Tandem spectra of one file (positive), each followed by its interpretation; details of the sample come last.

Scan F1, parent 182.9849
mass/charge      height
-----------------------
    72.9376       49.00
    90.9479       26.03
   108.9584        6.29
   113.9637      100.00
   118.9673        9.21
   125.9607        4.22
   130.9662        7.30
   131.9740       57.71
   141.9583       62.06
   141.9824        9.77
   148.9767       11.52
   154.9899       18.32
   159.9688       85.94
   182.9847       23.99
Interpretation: Reads as inorganic or metal-containing ion. Elutes at 14.2 min.

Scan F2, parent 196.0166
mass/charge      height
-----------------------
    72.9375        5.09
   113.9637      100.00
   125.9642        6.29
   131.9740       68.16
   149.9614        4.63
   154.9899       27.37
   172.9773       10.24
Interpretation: Reads as inorganic or metal-containing ion. Elutes at 13.2 min.

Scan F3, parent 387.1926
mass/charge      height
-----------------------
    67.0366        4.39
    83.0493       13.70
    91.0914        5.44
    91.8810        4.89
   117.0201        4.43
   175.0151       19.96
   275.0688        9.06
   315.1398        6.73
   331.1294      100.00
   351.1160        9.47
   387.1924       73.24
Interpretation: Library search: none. Tentative formulas, best first: C19H32O6P+ (score 0.28, explains 51%). Precursor loses C4H8 to 331.1294. By mass alone: 83.0493 C5H7O+. Elutes at 13.2 min.

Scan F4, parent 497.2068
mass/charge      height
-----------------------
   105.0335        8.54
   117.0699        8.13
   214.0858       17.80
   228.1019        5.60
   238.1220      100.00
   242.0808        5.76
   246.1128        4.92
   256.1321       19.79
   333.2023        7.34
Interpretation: Tentatively O=C(NC(COC(=O)C(Cc1ccccc1)NC(=O)c1ccco1)Cc1ccccc1)c1ccccc1 (C30H28N2O5, [M+H]+). Class: Carboxylic acids and derivatives. Elutes at 13.8 min.
Structure candidates for C30H28N2O5 [M+H]+, most likely first: O=C(NC(COC(=O)C(Cc1ccccc1)NC(=O)c1ccco1)Cc1ccccc1)c1ccccc1 (67%); other (33%)
Annotated peaks: m/z 256.1321 C16H18NO2+; m/z 246.1128 C14H16NO3+; m/z 242.0808 C14H12NO3+; m/z 238.1220 C16H16NO+; m/z 228.1019 C14H14NO2+; m/z 214.0858 C13H12NO2+; m/z 117.0699 C9H9+; m/z 105.0335 C7H5O+

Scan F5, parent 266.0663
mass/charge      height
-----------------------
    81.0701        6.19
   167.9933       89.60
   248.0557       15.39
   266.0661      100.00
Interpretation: Tentatively 2-(1,3-benzothiazol-2-ylsulfanyl)cyclohexan-1-ol, OC1CCCCC1Sc1nc2ccccc2s1 (C13H15NOS2, [M+H]+). Class: Benzothiazoles. Elutes at 13.3 min.
Structure candidates for C13H15NOS2 [M+H]+, most likely first: 2-(1,3-benzothiazol-2-ylsulfanyl)cyclohexan-1-ol, OC1CCCCC1Sc1nc2ccccc2s1 (69%); other (31%)
Annotated peaks: m/z 266.0661 C13H16NOS2+ precursor; m/z 248.0557 C13H14NS2+ (H2O lost); m/z 167.9933 C7H6NS2+ (C6H10O lost); m/z 81.0701 C6H9+

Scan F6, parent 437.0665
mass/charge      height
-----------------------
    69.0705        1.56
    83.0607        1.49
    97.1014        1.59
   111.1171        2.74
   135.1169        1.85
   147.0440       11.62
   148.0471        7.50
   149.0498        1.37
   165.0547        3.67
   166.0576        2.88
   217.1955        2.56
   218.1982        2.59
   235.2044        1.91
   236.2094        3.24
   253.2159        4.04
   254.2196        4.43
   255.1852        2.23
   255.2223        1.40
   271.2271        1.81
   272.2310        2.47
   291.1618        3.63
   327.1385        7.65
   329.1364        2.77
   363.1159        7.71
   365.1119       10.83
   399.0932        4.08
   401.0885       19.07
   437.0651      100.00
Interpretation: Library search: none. No formula scored well. By mass alone: 135.1169 C10H15+, 111.1171 C8H15+, 97.1014 C7H13+, 83.0607 C4H7N2+. Elutes at 13.2 min.

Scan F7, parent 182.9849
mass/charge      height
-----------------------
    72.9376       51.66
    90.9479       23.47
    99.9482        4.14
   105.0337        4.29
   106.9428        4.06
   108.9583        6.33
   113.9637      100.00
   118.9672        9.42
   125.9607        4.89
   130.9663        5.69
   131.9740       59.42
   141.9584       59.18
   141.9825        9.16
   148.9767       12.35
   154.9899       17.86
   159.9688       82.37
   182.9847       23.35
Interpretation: Reads as inorganic or metal-containing ion. Elutes at 13.3 min.

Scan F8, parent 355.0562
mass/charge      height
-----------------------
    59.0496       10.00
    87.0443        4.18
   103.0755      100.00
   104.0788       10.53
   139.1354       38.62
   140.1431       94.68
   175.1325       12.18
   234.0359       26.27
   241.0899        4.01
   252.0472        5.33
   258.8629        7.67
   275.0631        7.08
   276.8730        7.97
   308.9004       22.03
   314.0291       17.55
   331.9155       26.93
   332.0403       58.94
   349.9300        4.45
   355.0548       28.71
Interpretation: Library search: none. No formula scored well. By mass alone: 140.1431 C9H18N+, 103.0755 C5H11O2+. Elutes at 14.0 min.

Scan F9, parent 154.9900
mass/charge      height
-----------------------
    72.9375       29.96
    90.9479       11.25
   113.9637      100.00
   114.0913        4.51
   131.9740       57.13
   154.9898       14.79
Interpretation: Reads as inorganic or metal-containing ion. Elutes at 13.4 min.

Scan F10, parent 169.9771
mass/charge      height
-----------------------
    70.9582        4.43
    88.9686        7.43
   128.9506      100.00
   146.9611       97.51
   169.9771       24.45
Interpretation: Reads as inorganic or metal-containing ion. Elutes at 13.4 min.

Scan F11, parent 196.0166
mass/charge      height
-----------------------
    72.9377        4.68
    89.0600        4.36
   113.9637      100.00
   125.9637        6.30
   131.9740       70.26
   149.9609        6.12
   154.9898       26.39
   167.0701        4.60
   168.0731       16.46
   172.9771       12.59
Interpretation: Reads as inorganic or metal-containing ion. Elutes at 13.7 min.

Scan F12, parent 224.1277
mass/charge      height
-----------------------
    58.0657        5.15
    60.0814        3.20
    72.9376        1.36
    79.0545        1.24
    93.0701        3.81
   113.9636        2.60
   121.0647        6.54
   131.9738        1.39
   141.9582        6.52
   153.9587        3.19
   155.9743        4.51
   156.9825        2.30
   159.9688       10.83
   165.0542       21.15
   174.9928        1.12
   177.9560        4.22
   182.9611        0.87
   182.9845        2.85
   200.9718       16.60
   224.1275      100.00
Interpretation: Best ion formula, uncertain: C12H18NO3+. Elutes at 13.3 min.

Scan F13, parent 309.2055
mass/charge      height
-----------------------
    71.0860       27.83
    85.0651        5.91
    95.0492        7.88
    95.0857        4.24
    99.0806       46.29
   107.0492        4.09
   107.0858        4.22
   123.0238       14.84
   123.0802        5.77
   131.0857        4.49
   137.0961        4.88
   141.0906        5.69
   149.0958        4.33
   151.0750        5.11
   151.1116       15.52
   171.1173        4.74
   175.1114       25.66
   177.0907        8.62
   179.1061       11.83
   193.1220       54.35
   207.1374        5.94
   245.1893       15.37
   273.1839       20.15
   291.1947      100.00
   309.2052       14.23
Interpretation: A weak lead: FA 18:4;O2, C18H28O4, [M+H]+. Elutes at 13.6 min.
Annotated peaks: m/z 309.2052 C18H29O4+ precursor; m/z 291.1947 C18H27O3+ (H2O lost); m/z 273.1839 C18H25O2+ (2 H2O lost); m/z 245.1893 C17H25O+ (CH2O2 + H2O lost); m/z 207.1374 C13H19O2+; m/z 193.1220 C12H17O2+; m/z 179.1061 C11H15O2+; m/z 177.0907 C11H13O2+; m/z 175.1114 C12H15O+; m/z 151.1116 C10H15O+; m/z 151.0750 C9H11O2+; m/z 149.0958 C10H13O+; m/z 141.0906 C8H13O2+; m/z 137.0961 C9H13O+; m/z 131.0857 C10H11+; m/z 123.0802 C8H11O+; m/z 107.0858 C8H11+; m/z 107.0492 C7H7O+; m/z 99.0806 C6H11O+; m/z 95.0857 C7H11+; m/z 95.0492 C6H7O+; m/z 85.0651 C5H9O+; m/z 71.0860 C5H11+

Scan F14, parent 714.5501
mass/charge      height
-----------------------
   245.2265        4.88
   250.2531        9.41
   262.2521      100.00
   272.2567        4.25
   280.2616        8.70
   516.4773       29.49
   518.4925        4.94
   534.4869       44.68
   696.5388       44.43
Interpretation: Likely formula C40H75NO9 ([M+H]+, ion C40H76NO9+). Class: Sphingolipids. Elutes at 14.1 min.
Annotated peaks: m/z 696.5388 C40H74NO8+ (H2O lost); m/z 534.4869 C34H64NO3+; m/z 518.4925 C34H64NO2+; m/z 516.4773 C34H62NO2+; m/z 262.2521 C18H32N+; m/z 250.2531 C17H32N+; m/z 245.2265 C18H29+

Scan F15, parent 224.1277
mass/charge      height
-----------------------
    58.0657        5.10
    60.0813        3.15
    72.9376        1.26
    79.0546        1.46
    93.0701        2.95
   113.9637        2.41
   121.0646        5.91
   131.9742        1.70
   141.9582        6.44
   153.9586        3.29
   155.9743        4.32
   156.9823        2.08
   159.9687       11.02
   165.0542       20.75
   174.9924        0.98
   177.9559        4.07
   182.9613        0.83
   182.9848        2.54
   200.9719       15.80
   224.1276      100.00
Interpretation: Best ion formula, uncertain: C12H18NO3+. Elutes at 13.7 min.

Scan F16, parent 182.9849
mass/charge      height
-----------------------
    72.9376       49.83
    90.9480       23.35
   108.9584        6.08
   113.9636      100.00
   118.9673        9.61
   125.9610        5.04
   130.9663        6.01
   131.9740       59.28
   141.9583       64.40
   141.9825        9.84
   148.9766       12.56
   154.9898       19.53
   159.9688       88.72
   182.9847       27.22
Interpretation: Reads as inorganic or metal-containing ion. Elutes at 13.7 min.

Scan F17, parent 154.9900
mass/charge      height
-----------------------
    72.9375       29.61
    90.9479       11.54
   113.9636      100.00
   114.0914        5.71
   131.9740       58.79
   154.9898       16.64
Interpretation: Reads as inorganic or metal-containing ion. Elutes at 14.1 min.

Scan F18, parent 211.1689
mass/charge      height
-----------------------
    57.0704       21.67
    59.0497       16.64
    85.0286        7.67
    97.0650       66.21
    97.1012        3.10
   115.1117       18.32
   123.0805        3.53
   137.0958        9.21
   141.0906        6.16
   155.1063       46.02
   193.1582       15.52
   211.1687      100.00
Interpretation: Likely formula C13H22O2 ([M+H]+, ion C13H23O2+). Elutes at 14.1 min.
Annotated peaks: m/z 211.1687 C13H23O2+ precursor; m/z 193.1582 C13H21O+ (H2O lost); m/z 155.1063 C9H15O2+ (C4H8 lost); m/z 141.0906 C8H13O2+ (C5H10 lost); m/z 137.0958 C9H13O+ (C4H10O lost); m/z 123.0805 C8H11O+ (C5H12O lost); m/z 115.1117 C7H15O+ (C6H8O lost); m/z 97.1012 C7H13+; m/z 97.0650 C6H9O+; m/z 85.0286 C4H5O2+; m/z 59.0497 C3H7O+; m/z 57.0704 C4H9+

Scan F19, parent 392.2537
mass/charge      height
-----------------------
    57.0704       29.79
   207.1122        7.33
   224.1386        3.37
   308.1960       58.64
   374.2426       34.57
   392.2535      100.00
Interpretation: Likely formula C21H33N3O4 ([M+H]+, ion C21H34N3O4+). Elutes at 14.2 min.
Structure candidates for C21H33N3O4 [M+H]+, most likely first: CC(C)(C)C(=O)Nc1cc(NC(=O)C(C)(C)C)c(O)c(NC(=O)C(C)(C)C)c1 (in silico) (19%); other (81%)
Annotated peaks: m/z 392.2535 C21H34N3O4+ precursor; m/z 374.2426 C21H32N3O3+ (H2O lost); m/z 308.1960 C16H26N3O3+ (C5H8O lost); m/z 224.1386 C11H18N3O2+; m/z 207.1122 C11H15N2O2+; m/z 57.0704 C4H9+

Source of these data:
Organism or sample type: Solanum argenteum
Mass spectrometer: Q Exactive Plus
Preparation in this study: Herbarium plant material extracted; LC-MS/MS on Q Exactive Plus in positive mode.
Material: herbarium plant specimen
Method: positive mode, Q Exactive Plus
Project: RFA Herbarium Solanum samples 2018
